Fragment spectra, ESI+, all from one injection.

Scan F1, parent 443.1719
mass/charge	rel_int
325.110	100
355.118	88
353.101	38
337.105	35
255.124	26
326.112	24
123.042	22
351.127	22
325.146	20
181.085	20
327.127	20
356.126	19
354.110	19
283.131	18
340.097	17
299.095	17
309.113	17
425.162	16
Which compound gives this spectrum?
Tentative composition C24H27O8+. It comes off at 3.9 min.

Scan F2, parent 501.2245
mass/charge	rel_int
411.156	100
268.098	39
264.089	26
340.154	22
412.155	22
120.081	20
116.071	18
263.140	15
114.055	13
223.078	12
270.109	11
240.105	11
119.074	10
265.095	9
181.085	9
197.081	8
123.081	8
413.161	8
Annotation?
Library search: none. No confident formula. Fragments with one fitting formula: 120.081 C8H10N+, 116.071 C5H10NO2+, 114.055 C5H8NO2+. It comes off at 3.6 min.

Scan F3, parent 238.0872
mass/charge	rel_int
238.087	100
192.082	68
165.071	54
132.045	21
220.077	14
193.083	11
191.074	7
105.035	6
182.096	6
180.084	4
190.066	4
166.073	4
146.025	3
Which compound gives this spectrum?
Tentatively Viridicatin, Oc1nc2ccccc2c(-c2ccccc2)c1O (C15H11NO2, [M+H]+). Likely class: Quinolines and derivatives. (p = 0.65). It comes off at 4.0 min.
Possible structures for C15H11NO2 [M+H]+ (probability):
- 65% Viridicatin, Oc1nc2ccccc2c(-c2ccccc2)c1O
- 8% 5-hydroxy-3-phenyl-1H-quinolin-2-one, O=c1[nH]c2cccc(O)c2cc1-c1ccccc1
- 4% 3-hydroxy-2-phenyl-1H-quinolin-4-one, O=c1c(O)c(-c2ccccc2)[nH]c2ccccc12
- 23% something else
Peak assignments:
- 238.087: precursor
- 220.077: C15H10NO+ loss of H2O
- 192.082: C14H10N+ loss of CH2O2
- 191.074: C14H9N+•
- 190.066: C14H8N+ loss of CH4O2
- 165.071: C13H9+ loss of C2H3NO2
- 132.045: C8H6NO+

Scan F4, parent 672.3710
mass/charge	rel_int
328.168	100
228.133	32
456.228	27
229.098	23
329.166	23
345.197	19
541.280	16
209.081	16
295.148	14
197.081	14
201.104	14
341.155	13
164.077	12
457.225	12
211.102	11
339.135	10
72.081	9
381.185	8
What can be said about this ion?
C33H50N7O8+; most likely C33H49N7O8 as [M+H]+. No structure assigned. This scan alone may not settle the call. (p = 0.75). It comes off at 3.6 min.
Peak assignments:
- 541.280: C27H37N6O6+
- 457.225: C26H33O7+
- 345.197: C23H25N2O+
- 341.155: C24H21O2+
- 329.166: C22H21N2O+
- 328.168: C18H22N3O3+
- 229.098: C13H13N2O2+
- 228.133: C8H16N6O2+•
- 209.081: C11H13O4+
- 201.104: C12H13N2O+
- 197.081: C10H13O4+
- 72.081: C4H10N+

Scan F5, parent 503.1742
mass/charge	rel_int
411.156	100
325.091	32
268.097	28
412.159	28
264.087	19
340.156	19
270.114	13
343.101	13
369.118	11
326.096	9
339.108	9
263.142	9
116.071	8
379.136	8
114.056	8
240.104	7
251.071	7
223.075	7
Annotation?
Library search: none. No confident formula. Fragments with one fitting formula: 116.071 C5H10NO2+, 114.056 C5H8NO2+. It comes off at 3.6 min.

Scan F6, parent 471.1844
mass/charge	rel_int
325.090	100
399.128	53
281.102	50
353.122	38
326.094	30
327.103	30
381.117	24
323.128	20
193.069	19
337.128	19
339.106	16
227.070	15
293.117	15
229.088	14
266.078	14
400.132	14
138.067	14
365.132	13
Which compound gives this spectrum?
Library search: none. No confident formula. Fragments with one fitting formula: 138.067 C6H8N3O+. It comes off at 4.0 min.

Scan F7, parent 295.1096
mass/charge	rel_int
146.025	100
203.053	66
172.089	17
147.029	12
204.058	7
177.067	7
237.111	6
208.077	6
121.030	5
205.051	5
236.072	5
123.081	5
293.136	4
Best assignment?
Likely cyclopenin, CN1C(=O)c2ccccc2N=C(O)C12OC2c1ccccc1 (C17H14N2O3, [M+H]+). Likely class: Benzodiazepines. (p = 0.82). It comes off at 3.6 min.
Possible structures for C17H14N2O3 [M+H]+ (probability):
- 82% cyclopenin, CN1C(=O)c2ccccc2N=C(O)C12OC2c1ccccc1
- 18% something else
Peak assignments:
- 236.072: C15H10NO2+ loss of C2H5NO
- 208.077: C14H10NO+ loss of C3H5NO2
- 177.067: C9H9N2O2+
- 172.089: C12H12O+•
- 121.030: C7H5O2+

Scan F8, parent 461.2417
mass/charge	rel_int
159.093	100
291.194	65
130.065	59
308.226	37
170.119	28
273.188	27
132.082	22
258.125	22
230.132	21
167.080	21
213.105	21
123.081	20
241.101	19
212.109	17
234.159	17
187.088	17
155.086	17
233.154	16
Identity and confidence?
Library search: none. No confident formula. Fragments with one fitting formula: 170.119 C9H16NO2+, 159.093 C10H11N2+, 155.086 C12H11+, 132.082 C9H10N+, 130.065 C9H8N+, 123.081 C8H11O+. It comes off at 3.9 min.

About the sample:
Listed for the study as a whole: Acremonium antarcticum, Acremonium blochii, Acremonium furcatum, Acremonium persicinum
Acquired on: impact HD
Study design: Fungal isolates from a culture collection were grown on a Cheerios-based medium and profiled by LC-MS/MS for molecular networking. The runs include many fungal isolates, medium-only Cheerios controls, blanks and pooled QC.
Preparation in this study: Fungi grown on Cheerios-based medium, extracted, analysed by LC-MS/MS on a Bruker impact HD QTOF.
Medium: Cheerios-based medium
Method: LC-MS/MS, Bruker impact HD
Title: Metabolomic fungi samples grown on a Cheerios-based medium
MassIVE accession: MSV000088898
